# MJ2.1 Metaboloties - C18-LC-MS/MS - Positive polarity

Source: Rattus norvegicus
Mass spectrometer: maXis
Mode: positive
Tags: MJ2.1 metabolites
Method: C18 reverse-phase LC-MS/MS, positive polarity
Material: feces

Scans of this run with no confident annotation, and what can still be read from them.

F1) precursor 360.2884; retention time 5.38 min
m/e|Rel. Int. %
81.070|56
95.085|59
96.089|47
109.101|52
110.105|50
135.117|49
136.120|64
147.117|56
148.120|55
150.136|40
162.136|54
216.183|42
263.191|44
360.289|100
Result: Ion formula probably C23H38NO2+. This scan alone may not settle the call.

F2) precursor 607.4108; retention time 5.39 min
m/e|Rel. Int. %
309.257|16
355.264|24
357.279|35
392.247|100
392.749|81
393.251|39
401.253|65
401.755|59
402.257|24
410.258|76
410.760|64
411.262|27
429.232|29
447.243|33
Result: No confident match or formula.

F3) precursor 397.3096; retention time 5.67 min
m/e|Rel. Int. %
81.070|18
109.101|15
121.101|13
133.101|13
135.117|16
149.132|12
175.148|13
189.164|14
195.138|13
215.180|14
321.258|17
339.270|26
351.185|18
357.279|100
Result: Ion C27H41O2+, likely [M+H-2H2O]+ of C27H44O4; structure open. Likely class: Steroids and steroid derivatives.
Possible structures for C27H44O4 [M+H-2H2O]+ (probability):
  C=CCOC(=O)CCC(C)C1CCC2C3CCC4CC(O)CCC4(C)C3CC(O)C12C, p=0.23
  C=CCC1C(O)C2C3CCC(C(C)CCC(=O)O)C3(C)CCC2C2(C)CCC(O)CC12, p=0.05
  Isolithocholic acid, acetate-methyl ester, COC(=O)CCC(C)C1CCC2C3CCC4CC(OC(C)=O)CCC4(C)C3CCC12C, p=0.04
  CC(=O)OC1CC2CC(C)CCC2(C)C2CCC3(C)C(C(C)CCC(=O)O)CCC3C12, p=0.04
  other, p=0.64
Peak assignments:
  m/z 81.070 C6H9+
  m/z 109.101 C8H13+
  m/z 121.101 C9H13+
  m/z 133.101 C10H13+
  m/z 135.117 C10H15+
  m/z 149.132 C11H17+
  m/z 175.148 C13H19+
  m/z 189.164 C14H21+
  m/z 195.138 C12H19O2+
  m/z 215.180 C16H23+
  m/z 321.258 C24H33+ (loss of C3H8O2)
  m/z 339.270 C24H35O+ (loss of C3H6O)
  m/z 357.279 C24H37O2+ (loss of C3H4)
